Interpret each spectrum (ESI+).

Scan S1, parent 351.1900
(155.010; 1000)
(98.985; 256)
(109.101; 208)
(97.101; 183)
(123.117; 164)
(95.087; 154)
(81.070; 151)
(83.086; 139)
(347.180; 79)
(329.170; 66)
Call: Fragments with one fitting formula: 123.117 C9H15+, 109.101 C8H13+, 97.101 C7H13+, 83.086 C6H11+, 81.070 C6H9+. RT = 3.0 min

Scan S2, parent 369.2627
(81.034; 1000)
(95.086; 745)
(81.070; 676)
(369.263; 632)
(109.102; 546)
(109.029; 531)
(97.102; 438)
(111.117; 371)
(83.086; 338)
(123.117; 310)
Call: Fragments with one fitting formula: 123.117 C9H15+, 111.117 C8H15+, 109.102 C8H13+, 109.029 C6H5O2+, 97.102 C7H13+, 95.086 C7H11+, 83.086 C6H11+, 81.070 C6H9+, 81.034 C5H5O+. RT = 3.1 min

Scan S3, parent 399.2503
(83.086; 1000) C6H11+
(199.073; 341) C6H16O5P+
(101.097; 171) C6H13O+
(352.357; 163)
(353.362; 130)
(299.161; 129) C12H28O6P+
(155.107; 98) C9H15O2+
(155.012; 95)
(95.086; 84) C7H11+
(98.985; 81) H4O4P+
Call: Ion formula probably C18H40O7P+. This ion alone may not settle the call. Estimated probability 0.55. RT = 3.5 min

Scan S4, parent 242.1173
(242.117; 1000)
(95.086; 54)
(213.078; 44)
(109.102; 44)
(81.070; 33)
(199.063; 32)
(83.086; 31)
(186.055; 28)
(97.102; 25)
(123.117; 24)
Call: Ion formula C15H16NO2+; adduct and structure open. RT = 3.0 min

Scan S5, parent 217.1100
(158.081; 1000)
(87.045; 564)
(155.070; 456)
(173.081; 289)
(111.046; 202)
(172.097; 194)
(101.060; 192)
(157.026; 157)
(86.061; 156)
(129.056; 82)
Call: Fragments with one fitting formula: 86.061 C4H8NO+. RT = 3.2 min

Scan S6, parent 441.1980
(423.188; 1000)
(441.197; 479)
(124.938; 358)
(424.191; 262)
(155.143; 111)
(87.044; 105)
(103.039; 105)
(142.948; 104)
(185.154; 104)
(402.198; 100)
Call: Neutral losses: H2O to 423.188. Fragments with one fitting formula: 155.143 C10H19O+, 103.039 C4H7O3+, 87.044 C4H7O2+. RT = 3.5 min

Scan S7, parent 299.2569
(299.258; 1000) precursor
(113.060; 691) C6H9O2+
(95.086; 435) C7H11+
(263.201; 312)
(109.103; 289)
(81.070; 285) C6H9+
(83.086; 240) C6H11+
(282.279; 227)
(97.102; 180) C7H13+
(85.102; 149)
Call: Ion formula probably C18H35O3+. Estimated probability 0.90. RT = 3.2 min.
Ranked candidates for C18H34O3 [M+H]+: 0.06 FA 18:1+1O, CCCCCCCCC1OC1CCCCCCCC(=O)O; 0.94 not listed

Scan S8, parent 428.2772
(155.010; 1000) C3H8O5P+
(313.273; 529)
(393.240; 250) C19H38O6P+ loss of H2O + NH3
(95.086; 232) C7H11+
(98.985; 191) H4O4P+
(109.101; 157) C8H13+
(314.277; 147)
(81.070; 137) C6H9+
(83.086; 128) C6H11+
(303.190; 105)
Call: Probably LPA 16:0, C19H39O7P, as [M+NH4]+. Estimated probability 0.77. RT = 3.6 min

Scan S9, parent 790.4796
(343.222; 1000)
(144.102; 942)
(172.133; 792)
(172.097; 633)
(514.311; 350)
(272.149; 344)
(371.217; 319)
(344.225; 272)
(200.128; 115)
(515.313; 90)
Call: Fragments with one fitting formula: 172.133 C9H18NO2+, 172.097 C8H14NO3+, 144.102 C7H14NO2+. RT = 3.4 min

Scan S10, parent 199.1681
(101.060; 1000) C5H9O2+ loss of C7H14
(83.086; 697) C6H11+
(97.102; 614) C7H13+
(163.148; 438) C12H19+ loss of 2 H2O
(181.159; 320) C12H21O+ loss of H2O
(100.077; 308)
(107.086; 251) C8H11+ loss of C4H12O2
(131.974; 219)
(125.096; 201) C8H13O+ loss of C4H10O
(81.070; 198) C6H9+
Call: C12H23O2+; most likely C12H22O2 as [M+H]+. No structure assigned. Estimated probability 0.78. RT = 3.3 min

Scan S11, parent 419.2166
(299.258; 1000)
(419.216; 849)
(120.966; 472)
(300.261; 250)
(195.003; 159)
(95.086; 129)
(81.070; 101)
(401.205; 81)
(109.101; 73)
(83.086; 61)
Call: Ion formula C18H37NaO7P+; adduct and structure open. RT = 3.3 min

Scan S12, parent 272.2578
(226.253; 1000) C15H32N+ loss of CH2O2
(227.256; 217)
(272.258; 117) precursor
(83.086; 52) C6H11+
(97.101; 33)
(237.185; 32)
Call: Tentatively 2-aminohexadecanoic acid, CCCCCCCCCCCCCCC(N)C(=O)O or a related isomer (C16H33NO2, [M+H]+). Estimated probability 0.53. RT = 3.1 min.
Ranked candidates for C16H33NO2 [M+H]+: 0.53 2-aminohexadecanoic acid, CCCCCCCCCCCCCCC(N)C(=O)O; 0.47 not listed

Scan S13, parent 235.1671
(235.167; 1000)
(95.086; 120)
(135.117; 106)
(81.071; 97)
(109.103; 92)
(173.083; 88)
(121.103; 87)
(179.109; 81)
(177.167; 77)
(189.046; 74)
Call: Fragments with one fitting formula: 135.117 C10H15+, 95.086 C7H11+. RT = 3.1 min

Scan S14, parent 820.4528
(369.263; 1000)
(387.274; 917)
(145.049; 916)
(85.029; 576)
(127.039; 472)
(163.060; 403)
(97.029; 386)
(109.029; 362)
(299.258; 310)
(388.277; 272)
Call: Fragments with one fitting formula: 145.049 C6H9O4+, 127.039 C6H7O3+, 109.029 C6H5O2+, 97.029 C5H5O2+, 85.029 C4H5O2+. RT = 3.0 min

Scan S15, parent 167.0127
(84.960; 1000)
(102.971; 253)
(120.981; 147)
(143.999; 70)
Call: Likely inorganic or metal-containing ion. Estimated probability 0.80. RT = 3.1 min

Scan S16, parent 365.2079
(155.010; 1000) C3H8O5P+
(126.022; 299)
(98.984; 276) H4O4P+
(95.086; 187) C7H11+
(81.070; 151) C6H9+
(97.102; 110) C7H13+
(109.101; 101) C8H13+
(85.102; 87) C6H13+
(111.118; 68)
(123.118; 66)
Call: Ion formula probably C17H34O6P+. Estimated probability 0.61. RT = 3.2 min

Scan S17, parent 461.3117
(103.039; 1000) C4H7O3+
(95.086; 877) C7H11+
(81.070; 713) C6H9+
(109.103; 521)
(111.117; 513) C8H15+
(97.102; 491) C7H13+
(299.258; 486) C18H35O3+
(83.087; 432)
(123.117; 370) C9H15+
(137.133; 316) C10H17+
Call: Ion formula probably C24H45O8+. This ion alone may not settle the call. Estimated probability 0.57. RT = 3.1 min

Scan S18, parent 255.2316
(213.037; 1000)
(83.086; 586) C6H11+
(219.211; 464) C16H27+ loss of 2 H2O
(97.102; 453) C7H13+
(95.086; 450) C7H11+
(81.070; 437) C6H9+
(135.117; 432) C10H15+
(149.132; 414)
(121.101; 346) C9H13+
(163.148; 309)
Call: Ion formula C16H31O2+; adduct and structure open. Estimated probability 1.00. RT = 3.7 min

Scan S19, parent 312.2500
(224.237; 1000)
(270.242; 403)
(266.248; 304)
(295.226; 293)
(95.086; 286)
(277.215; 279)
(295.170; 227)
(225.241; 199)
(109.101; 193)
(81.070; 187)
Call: Fragments with one fitting formula: 109.101 C8H13+, 95.086 C7H11+, 81.070 C6H9+. RT = 3.2 min

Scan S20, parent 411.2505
(155.010; 1000) C3H8O5P+
(313.273; 394) C19H37O3+ loss of H3PO4
(98.985; 238) H4O4P+
(95.086; 220) C7H11+
(83.086; 139) C6H11+
(81.070; 135) C6H9+
(345.237; 123)
(109.101; 117) C8H13+
(314.277; 94)
(97.103; 81)
Call: Probably LPA 16:0, C19H39O7P, as [M+H]+. Estimated probability 0.75. RT = 3.7 min

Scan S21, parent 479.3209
(145.049; 1000) C6H9O4+
(85.029; 939) C4H5O2+
(369.263; 368) C21H37O5+
(127.039; 276) C6H7O3+
(109.029; 266) C6H5O2+
(95.086; 263) C7H11+
(97.029; 212) C5H5O2+
(111.117; 185) C8H15+
(81.070; 179) C6H9+
(97.103; 172)
Call: C24H47O9+; most likely C24H46O9 as [M+H]+. No structure assigned. Estimated probability 0.78. RT = 3.1 min

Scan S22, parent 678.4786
(89.060; 1000) C4H9O2+
(133.086; 640) C6H13O3+
(291.232; 261) C19H31O2+
(87.045; 223) C4H7O2+
(247.206; 204) C17H27O+
(177.112; 186) C8H17O4+
(85.102; 168) C6H13+
(121.065; 157) C8H9O+
(147.080; 102) C10H11O+
(131.072; 99)
Call: Tentatively CCCCCCCCCc1ccc(OCCOCCOCCOCCOCCOCCOCCOCCOCCOCCO)cc1 or a related isomer (C35H64O11, [M+NH4]+). Likely class: Phenol ethers. Estimated probability 0.52. RT = 3.6 min.
Ranked candidates for C35H64O11 [M+NH4]+: 0.18 CCCCCCCCCc1ccc(OCCOCCOCCOCCOCCOCCOCCOCCOCCOCCO)cc1; 0.14 CCCCCCC(C)(C)c1ccc(OCCOCCOCCOCCOCCOCCOCCOCCOCCOCCO)cc1; 0.06 CC(C)CC(C)CC(C)c1ccc(OCCOCCOCCOCCOCCOCCOCCOCCOCCOCCO)cc1; 0.62 not listed

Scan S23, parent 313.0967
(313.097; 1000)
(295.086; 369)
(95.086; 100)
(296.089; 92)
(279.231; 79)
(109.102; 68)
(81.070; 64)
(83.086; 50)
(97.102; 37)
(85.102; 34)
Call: Ion formula probably C20H13N2O2+. RT = 3.5 min

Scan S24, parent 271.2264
(95.086; 1000) C7H11+
(109.103; 696)
(81.070; 591) C6H9+
(83.086; 522) C6H11+
(271.227; 490) precursor
(226.252; 476)
(97.102; 419) C7H13+
(135.117; 352) C10H15+
(123.118; 327)
(111.117; 229) C8H15+
Call: C16H31O3+; most likely C16H30O3 as [M+H]+. No structure assigned. Estimated probability 0.87. RT = 3.4 min

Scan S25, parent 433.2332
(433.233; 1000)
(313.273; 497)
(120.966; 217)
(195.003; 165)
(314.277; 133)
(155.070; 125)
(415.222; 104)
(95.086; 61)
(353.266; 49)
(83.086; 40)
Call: Ion formula C19H39NaO7P+; adduct and structure open. This ion alone may not settle the call. RT = 3.6 min

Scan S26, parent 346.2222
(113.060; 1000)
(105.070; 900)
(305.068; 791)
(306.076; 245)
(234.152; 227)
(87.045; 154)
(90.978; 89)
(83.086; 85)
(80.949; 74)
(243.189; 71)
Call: Fragments with one fitting formula: 113.060 C6H9O2+, 105.070 C8H9+. RT = 3.0 min

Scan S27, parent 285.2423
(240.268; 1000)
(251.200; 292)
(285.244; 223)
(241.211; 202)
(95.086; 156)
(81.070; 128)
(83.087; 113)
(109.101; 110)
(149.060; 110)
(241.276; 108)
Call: Ion formula C17H33O3+; adduct and structure open. Some main peaks are unassigned, so the spectrum may be mixed. RT = 3.2 min

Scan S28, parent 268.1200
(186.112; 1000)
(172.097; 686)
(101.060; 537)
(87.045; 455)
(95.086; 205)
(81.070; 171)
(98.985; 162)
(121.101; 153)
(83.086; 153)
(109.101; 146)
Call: Fragments with one fitting formula: 121.101 C9H13+, 109.101 C8H13+, 101.060 C5H9O2+, 95.086 C7H11+, 87.045 C4H7O2+, 83.086 C6H11+, 81.070 C6H9+. RT = 3.5 min

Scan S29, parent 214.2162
(214.216; 1000) precursor
(88.076; 115) C4H10NO+
(102.093; 68)
(157.026; 58)
(97.102; 47) C7H13+
(83.086; 36) C6H11+
(95.086; 24) C7H11+
(81.071; 21)
(116.107; 20) C6H14NO+ loss of C7H14
(86.061; 16)
Call: C13H28NO+; most likely C13H27NO as [M+H]+. No structure assigned. Estimated probability 0.80. RT = 3.4 min.
Ranked candidates for C13H27NO [M+H]+: 0.34 Tridecanamide, CCCCCCCCCCCCC(N)=O; 0.03 N-methyldodecanamide, CCCCCCCCCCCC(=O)NC; 0.63 not listed

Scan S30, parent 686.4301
(327.289; 1000) C20H39O3+
(163.060; 627) C6H11O5+
(85.029; 349) C4H5O2+
(145.049; 325) C6H9O4+
(328.292; 255)
(345.299; 239) C20H41O4+
(127.039; 159) C6H7O3+
(97.102; 139) C7H13+
(95.086; 130) C7H11+
(83.086; 106) C6H11+
Call: Ion formula probably C32H64NO14+. RT = 3.4 min

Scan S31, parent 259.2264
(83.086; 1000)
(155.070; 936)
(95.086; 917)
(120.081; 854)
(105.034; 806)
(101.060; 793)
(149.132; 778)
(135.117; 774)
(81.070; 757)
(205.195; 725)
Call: Neutral losses: 3 H2O to 205.195. Fragments with one fitting formula: 101.060 C5H9O2+, 83.086 C6H11+. RT = 3.6 min

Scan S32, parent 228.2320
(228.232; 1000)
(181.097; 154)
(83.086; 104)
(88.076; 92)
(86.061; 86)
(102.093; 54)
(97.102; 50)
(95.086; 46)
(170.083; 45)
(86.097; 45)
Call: C14H30NO+; most likely C14H29NO as [M+H]+. No structure assigned. RT = 3.7 min

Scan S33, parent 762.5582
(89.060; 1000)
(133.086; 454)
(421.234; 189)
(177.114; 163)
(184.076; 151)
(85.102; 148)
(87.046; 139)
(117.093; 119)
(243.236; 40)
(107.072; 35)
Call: Fragments with one fitting formula: 133.086 C6H13O3+, 89.060 C4H9O2+. Commonly read as 133.086 (polyethylene glycol unit), 89.060 (polyethylene glycol unit), though other structures fit. RT = 3.5 min

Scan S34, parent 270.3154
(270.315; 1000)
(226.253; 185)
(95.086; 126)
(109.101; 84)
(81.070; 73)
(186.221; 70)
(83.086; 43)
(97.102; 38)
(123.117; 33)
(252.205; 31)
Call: Ion formula C18H40N+; adduct and structure open. RT = 3.3 min

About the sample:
Organism or sample type: Rothia sp.
Acquired on: Q-Exactive
Preparation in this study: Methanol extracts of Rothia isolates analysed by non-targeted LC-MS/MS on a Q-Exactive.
Extract: methanol
Strain: isolate 32
Project: Rothia Isolates
